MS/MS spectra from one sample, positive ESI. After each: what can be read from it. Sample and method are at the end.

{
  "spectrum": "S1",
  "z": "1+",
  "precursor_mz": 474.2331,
  "ms2": [[216.123, 1000, "C10H18NO4+"], [260.113, 768, "C11H18NO6+"], [123.117, 441, "C9H15+"], [202.107, 253, "C9H16NO4+"], [159.065, 223, "C7H11O4+"], [274.128, 197, "C12H20NO6+"], [203.055, 129, "C8H11O6+"], [81.070, 94, "C6H9+"], [102.091, 81, "C5H12NO+"], [115.039, 62, "C5H7O3+"], [84.081, 55, "C5H10N+"], [242.139, 52], [286.129, 51, "C13H20NO6+"], [145.049, 40], [217.069, 39], [176.091, 36], [220.080, 35], [99.044, 34]]
}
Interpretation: Best ion formula, uncertain: C22H36NO10+. It comes off at 320 s.

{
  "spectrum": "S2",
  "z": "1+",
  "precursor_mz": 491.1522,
  "ms2": [[491.150, 1000, "precursor"], [375.068, 770, "C16H16NaO9+"], [277.068, 319, "C12H14NaO6+"], [353.213, 57], [255.083, 54, "C10H16NaO6+"], [206.882, 52], [194.042, 51], [145.157, 51], [376.004, 50], [314.306, 49], [164.093, 49], [440.724, 47], [398.951, 47], [301.081, 47], [299.674, 46], [120.902, 45], [59.902, 43], [156.039, 42]]
}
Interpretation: Best ion formula, uncertain: C22H28NaO11+. It comes off at 668 s.

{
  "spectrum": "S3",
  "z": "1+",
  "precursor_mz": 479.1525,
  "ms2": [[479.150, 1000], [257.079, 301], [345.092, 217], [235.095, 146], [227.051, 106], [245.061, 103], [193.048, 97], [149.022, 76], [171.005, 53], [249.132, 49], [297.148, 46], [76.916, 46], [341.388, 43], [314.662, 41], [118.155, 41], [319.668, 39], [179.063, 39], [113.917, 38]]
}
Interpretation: The ion is C21H28NaO11+. A better scan would help confirm this. It comes off at 657 s.

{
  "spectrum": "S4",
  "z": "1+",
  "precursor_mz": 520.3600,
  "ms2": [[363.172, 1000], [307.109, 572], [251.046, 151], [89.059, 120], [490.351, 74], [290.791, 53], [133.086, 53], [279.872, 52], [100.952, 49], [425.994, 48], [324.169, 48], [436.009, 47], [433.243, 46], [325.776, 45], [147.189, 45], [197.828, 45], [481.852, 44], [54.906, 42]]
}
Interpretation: Low-mass fragments fit 133.086 C6H13O3+, 89.059 C4H9O2+. No formula scored well. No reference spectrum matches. It comes off at 1289 s.

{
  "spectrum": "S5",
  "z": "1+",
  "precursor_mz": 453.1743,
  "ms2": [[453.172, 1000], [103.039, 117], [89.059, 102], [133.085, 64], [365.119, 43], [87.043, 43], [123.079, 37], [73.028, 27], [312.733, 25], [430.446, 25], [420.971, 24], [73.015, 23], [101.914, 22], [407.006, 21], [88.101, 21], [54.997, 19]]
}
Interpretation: Low-mass fragments fit 103.039 C4H7O3+, 89.059 C4H9O2+, 87.043 C4H7O2+. Possible markers: 89.059 (polyethylene glycol unit). No formula scored well. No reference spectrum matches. It comes off at 533 s.

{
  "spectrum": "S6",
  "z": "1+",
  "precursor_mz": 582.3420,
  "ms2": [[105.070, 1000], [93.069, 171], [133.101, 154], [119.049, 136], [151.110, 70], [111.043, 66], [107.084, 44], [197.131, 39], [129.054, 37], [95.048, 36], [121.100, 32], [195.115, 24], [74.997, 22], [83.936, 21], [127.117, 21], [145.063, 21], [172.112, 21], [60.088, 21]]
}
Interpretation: Low-mass fragments fit 133.101 C10H13+, 119.049 C8H7O+, 105.070 C8H9+, 93.069 C7H9+. No formula scored well. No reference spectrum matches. It comes off at 1193 s.

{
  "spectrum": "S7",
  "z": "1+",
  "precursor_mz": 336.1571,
  "ms2": [[136.052, 1000, "C5H11ClNO+"], [124.112, 307, "C8H14N+"], [123.117, 126, "C9H15+"], [242.139, 58, "C12H20NO4+"], [162.068, 50, "C7H13ClNO+"], [336.154, 29, "precursor"]]
}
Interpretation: Best ion formula, uncertain: C15H27ClNO5+. It comes off at 929 s.
Possible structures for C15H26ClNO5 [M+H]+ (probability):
  CC1(C)CC(OC(=O)CCC(=O)O)CC(C)(C)N1OCCCl (in silico) (0.15)
  something else (0.85)

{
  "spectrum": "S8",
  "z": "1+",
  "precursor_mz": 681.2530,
  "ms2": [[339.131, 1000, "C17H20N2NaO4+"], [681.253, 828, "precursor"], [589.205, 644, "C32H30N4NaO6+"], [365.110, 613, "C18H18N2NaO5+"], [563.224, 331], [607.216, 88], [345.277, 57], [527.331, 52], [471.178, 45], [146.088, 44], [622.538, 41], [325.153, 40, "C19H21N2O3+"], [108.146, 40], [329.039, 40, "C15H9N2O7+"], [377.154, 39], [304.010, 37], [418.147, 37], [200.887, 36]]
}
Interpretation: Best ion formula, uncertain: C35H38N4NaO9+. It comes off at 751 s.

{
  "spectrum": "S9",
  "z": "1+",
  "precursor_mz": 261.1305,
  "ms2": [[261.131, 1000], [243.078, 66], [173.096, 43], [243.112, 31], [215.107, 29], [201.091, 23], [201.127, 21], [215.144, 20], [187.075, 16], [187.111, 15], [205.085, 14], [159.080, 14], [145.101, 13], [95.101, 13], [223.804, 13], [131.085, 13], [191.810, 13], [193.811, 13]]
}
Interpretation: Low-mass fragments fit 145.101 C11H13+, 131.085 C10H11+. No formula scored well. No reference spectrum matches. It comes off at 291 s.

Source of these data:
Source given for the study: environmental samples
Acquired on: Q Exactive
Preparation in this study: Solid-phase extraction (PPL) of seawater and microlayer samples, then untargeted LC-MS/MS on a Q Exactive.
Study design: Marine mesocosm experiment with a phytoplankton bloom, sampling dissolved organic matter, total organic matter, sea surface microlayer and filters over about six weeks. Runs are dated daily, so the design is a time course across sample types.
Extract: solid-phase extraction (PPL)
Setting: seaspray mesocosm
Material: sea surface microlayer
Study: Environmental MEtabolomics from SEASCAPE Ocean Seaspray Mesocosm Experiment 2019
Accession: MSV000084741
